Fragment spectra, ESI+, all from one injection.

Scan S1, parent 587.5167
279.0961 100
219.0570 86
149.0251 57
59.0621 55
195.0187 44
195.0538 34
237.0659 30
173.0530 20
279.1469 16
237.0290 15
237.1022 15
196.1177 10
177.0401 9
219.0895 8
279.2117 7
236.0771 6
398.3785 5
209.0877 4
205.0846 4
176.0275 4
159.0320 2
Tentative composition C37H67N2O3+. This ion alone may not settle the call. It comes off at 507 s.

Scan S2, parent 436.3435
429.3715 100
149.0223 40 C8H5O3+
391.2855 37 C24H39O4+ (C2H7N lost)
436.3411 30 C26H46NO4+ precursor
165.0912 27 C10H13O2+
279.1608 13 C16H23O4+
167.0326 12 C8H7O4+
411.3596 9
429.2598 6
177.0914 5 C11H13O2+
205.1233 5 C13H17O2+
159.1176 4 C12H15+
163.1117 4 C11H15O+
384.3399 3
149.0933 3
113.1301 3
247.1628 3
191.1095 3
71.0843 3
179.1060 2
175.1147 2
291.3022 2
219.1778 1
187.1116 1
137.1293 1
Tentative composition C26H46NO4+. Confidence 0.57. It comes off at 509 s.

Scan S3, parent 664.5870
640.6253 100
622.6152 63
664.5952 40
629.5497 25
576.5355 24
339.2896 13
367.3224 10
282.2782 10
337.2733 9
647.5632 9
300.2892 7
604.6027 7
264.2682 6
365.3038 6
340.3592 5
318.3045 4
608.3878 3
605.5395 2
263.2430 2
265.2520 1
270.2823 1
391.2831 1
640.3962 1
The ion is C41H78NO5+. Much of the strong signal is not assigned to this ion. It comes off at 495 s.

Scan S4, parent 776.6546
776.6528 100 C44H91NO7P+ precursor
529.4615 61
259.1682 29 C17H23O2+
184.0717 25 C9H12O4+•
221.1167 24 C13H17O3+
165.0543 20 C9H9O3+
147.0435 17 C9H7O2+
413.2645 13 C19H42O7P+
203.1069 12 C13H15O2+
473.3984 10
277.1819 6
529.3722 2
188.0812 2
774.1529 1
635.6073 1
527.7755 1
473.4396 1
383.3321 1
119.0506 1
591.3831 1
259.2003 1
Probably PC O-36:0, C44H90NO7P, as [M+H]+. Confidence 0.88. It comes off at 505 s.

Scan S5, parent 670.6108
670.6111 100 C42H81NNaO3+ precursor
630.6170 18
264.2680 14
612.6075 2
282.2782 2 C18H36NO+
648.6254 2
252.2674 1 C17H34N+
600.6027 1 C39H79NNaO+ (C3H2O2 lost)
644.5944 1
A weak lead: Cer 42:2;O2, C42H81NO3, [M+Na]+. Confidence 0.56. It comes off at 510 s.

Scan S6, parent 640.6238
640.6237 100 C40H82NO4+ precursor
576.5330 51
622.6132 38 C40H80NO3+ (H2O lost)
300.2904 7 C18H38NO2+
282.2787 6 C18H36NO+
604.6029 5 C40H78NO2+ (2 H2O lost)
264.2660 4
318.2987 3 C18H40NO3+
605.5444 3
638.5875 3
576.4797 2
340.3574 2
265.2500 1
475.4090 1
419.3535 1
475.4250 1
252.2684 1
343.3079 1
382.3676 1
604.5548 1
412.3797 1
C40H82NO4+; most likely C40H81NO4 as [M+H]+. No structure assigned. Class: Sphingolipids. Confidence 0.94. It comes off at 495 s.

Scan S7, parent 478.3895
88.1123 100 C5H14N+
429.3700 38
478.3849 22 C29H52NO4+ precursor
436.3419 20 C26H46NO4+ (C3H6 lost)
149.0225 17 C8H5O3+
391.2839 9 C24H39O4+ (C5H13N lost)
149.0358 6
279.1577 4 C16H23O4+
165.0878 4
167.0377 2
209.0762 2
391.3046 2
167.0266 2
88.9145 2
Tentative composition C29H52NO4+. This scan alone may not settle the call. Confidence 0.77. It comes off at 509 s.

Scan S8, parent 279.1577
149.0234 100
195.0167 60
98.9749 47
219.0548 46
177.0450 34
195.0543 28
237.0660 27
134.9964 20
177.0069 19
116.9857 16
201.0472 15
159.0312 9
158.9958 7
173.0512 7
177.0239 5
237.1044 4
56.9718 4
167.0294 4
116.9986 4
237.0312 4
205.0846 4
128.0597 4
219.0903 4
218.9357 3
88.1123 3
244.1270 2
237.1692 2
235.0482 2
C16H23O4+; most likely C16H22O4 as [M+H]+. No structure assigned. Much of the strong signal is not assigned to this ion. It comes off at 507 s.

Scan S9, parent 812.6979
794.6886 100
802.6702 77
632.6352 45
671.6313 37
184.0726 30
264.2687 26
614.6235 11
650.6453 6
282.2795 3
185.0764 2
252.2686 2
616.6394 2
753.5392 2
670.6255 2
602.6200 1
Precursor loses H2O to 794.6886, C6H12O6 to 632.6352. It comes off at 508 s.

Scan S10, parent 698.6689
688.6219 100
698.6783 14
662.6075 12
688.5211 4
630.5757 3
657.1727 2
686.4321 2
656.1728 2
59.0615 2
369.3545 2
Reads as inorganic or metal-containing ion. Confidence 0.80. It comes off at 498 s.

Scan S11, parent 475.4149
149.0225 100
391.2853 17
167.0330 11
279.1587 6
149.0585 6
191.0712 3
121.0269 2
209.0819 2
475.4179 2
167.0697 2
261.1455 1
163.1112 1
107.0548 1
C31H55O3+; most likely C31H54O3 as [M+H]+. No structure assigned. It comes off at 494 s.

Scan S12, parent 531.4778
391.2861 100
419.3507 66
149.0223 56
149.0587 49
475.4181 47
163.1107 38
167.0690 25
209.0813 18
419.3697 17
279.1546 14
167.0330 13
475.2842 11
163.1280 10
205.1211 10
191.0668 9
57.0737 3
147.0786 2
Tentative composition C35H63O3+. It comes off at 494 s.

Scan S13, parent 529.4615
529.4626 100 C35H61O3+ precursor
259.1687 42 C17H23O2+
221.1166 38 C13H17O3+
413.2659 36
165.0538 31 C9H9O3+
147.0431 19 C9H7O2+
473.3978 17 C31H53O3+ (C4H8 lost)
203.1056 12 C13H15O2+
277.1799 6 C17H25O3+
383.3313 4 C27H43O+
301.1404 1
57.0710 1
527.7754 1
147.0634 1
119.0475 1
277.2016 1
Tentatively CCCCCCCCCCCCCCCCCCOC(=O)C=Cc1cc(C(C)(C)C)c(O)c(C(C)(C)C)c1 or a related isomer (C35H60O3, [M+H]+). Confidence 0.66. It comes off at 505 s.
Structure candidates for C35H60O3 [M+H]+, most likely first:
- 0.66 CCCCCCCCCCCCCCCCCCOC(=O)C=Cc1cc(C(C)(C)C)c(O)c(C(C)(C)C)c1
- 0.34 something else

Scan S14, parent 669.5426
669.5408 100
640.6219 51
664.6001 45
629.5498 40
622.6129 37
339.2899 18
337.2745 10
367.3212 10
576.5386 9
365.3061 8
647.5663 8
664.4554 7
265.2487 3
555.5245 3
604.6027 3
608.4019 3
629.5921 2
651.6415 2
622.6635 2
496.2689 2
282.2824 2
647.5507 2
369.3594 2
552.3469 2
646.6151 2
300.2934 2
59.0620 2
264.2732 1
Tentative composition C41H74NaO5+. It comes off at 495 s.

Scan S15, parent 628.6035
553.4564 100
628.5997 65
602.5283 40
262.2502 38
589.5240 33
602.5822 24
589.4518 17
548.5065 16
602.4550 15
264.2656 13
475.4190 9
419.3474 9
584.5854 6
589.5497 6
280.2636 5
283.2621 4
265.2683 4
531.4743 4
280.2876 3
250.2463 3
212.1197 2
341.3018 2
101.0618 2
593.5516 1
Tentative composition C42H78NO2+. This ion alone may not settle the call. Much of the strong signal is not assigned to this ion. It comes off at 492 s.

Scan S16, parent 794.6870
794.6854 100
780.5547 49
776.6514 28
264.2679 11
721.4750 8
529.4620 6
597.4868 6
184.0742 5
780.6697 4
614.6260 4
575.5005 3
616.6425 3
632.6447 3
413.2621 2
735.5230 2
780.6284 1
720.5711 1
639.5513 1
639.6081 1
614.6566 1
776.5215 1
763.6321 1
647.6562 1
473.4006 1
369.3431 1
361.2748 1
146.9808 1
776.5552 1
Tentative composition C48H92NO7+. It comes off at 505 s.

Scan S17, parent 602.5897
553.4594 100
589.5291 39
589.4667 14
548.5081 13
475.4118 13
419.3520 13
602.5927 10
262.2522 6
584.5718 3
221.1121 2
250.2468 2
Tentative composition C40H76NO2+. This scan alone may not settle the call. Much of the strong signal is not assigned to this ion. It comes off at 492 s.

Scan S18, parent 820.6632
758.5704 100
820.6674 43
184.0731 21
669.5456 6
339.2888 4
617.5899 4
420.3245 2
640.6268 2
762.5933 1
The ion is C47H91NNaO8+. This ion alone may not settle the call. Much of the strong signal is not assigned to this ion. It comes off at 495 s.

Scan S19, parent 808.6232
782.5673 100
667.6008 77 C45H79O3+
389.3040 40 C25H41O3+
184.0724 35 C5H15NO4P+
420.3236 16
749.5063 11
625.5186 9
641.5854 3
603.5317 2
723.4941 2
512.3143 2
The ion is C47H87NO7P+. Class: Glycerophospholipids. Confidence 0.99. It comes off at 493 s.

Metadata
Source: Mus musculus
Sample metadata: treatment: maternal control diet plus BPA; material: plasma; time: 10 months
Dataset: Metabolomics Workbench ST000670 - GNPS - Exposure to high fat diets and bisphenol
